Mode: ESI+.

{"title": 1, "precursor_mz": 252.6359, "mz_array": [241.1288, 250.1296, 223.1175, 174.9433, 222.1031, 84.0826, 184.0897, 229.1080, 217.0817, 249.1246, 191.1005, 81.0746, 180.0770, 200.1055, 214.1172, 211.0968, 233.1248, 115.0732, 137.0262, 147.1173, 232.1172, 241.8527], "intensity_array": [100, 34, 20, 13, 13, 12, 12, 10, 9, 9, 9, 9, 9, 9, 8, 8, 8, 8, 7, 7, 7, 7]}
No confident formula. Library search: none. It comes off at 253 s.

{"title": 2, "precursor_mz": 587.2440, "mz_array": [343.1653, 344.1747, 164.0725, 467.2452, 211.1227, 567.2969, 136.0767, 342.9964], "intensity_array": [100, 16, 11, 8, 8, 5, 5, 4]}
No confident formula. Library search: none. It comes off at 226 s.

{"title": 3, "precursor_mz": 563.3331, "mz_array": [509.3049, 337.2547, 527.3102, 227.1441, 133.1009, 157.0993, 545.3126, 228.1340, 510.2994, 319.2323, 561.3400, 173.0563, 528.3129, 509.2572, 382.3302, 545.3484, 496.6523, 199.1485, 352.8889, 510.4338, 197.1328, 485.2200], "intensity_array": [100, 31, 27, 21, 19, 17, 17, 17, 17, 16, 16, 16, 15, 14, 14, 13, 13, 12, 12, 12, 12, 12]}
Precursor loses 2 H2O to 527.3102. Small ions: 133.1009 C10H13+. No confident formula. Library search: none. It comes off at 251 s.

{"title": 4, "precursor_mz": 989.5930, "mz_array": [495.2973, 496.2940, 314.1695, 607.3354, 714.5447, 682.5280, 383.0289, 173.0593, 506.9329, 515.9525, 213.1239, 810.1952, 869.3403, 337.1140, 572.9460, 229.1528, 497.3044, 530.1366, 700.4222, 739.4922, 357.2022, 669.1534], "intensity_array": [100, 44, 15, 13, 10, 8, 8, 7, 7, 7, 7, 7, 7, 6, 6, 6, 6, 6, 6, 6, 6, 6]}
Ion formula probably C56H77N8O8+. This ion alone may not settle the call. (p = 0.68). It comes off at 140 s.
Annotated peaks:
m/z 337.1140 C14H17N4O6+
m/z 213.1239 C10H17N2O3+
m/z 173.0593 C11H9O2+

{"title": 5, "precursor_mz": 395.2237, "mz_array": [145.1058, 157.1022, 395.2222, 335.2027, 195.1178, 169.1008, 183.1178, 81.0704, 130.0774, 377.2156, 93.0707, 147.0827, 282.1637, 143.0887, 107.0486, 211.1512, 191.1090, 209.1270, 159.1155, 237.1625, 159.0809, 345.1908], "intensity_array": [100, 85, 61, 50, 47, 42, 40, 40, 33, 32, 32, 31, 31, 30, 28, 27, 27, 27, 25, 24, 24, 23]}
Ion formula probably C25H31O4+. This scan alone may not settle the call. (p = 0.73). It comes off at 401 s.
Annotated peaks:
m/z 395.2222 C25H31O4+ (precursor)
m/z 195.1178 C15H15+
m/z 183.1178 C14H15+
m/z 169.1008 C13H13+
m/z 159.0809 C11H11O+
m/z 157.1022 C12H13+
m/z 130.0774 C10H10+•
m/z 107.0486 C7H7O+
m/z 93.0707 C7H9+
m/z 81.0704 C6H9+

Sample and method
Species: Homo sapiens
Acquired on: impact
Time: day 12
Clinical group: healthy
Material: feces
Method: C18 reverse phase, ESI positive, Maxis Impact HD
Extract: ethanol-water (9:1)
Study: Malawi Legume Study
Repository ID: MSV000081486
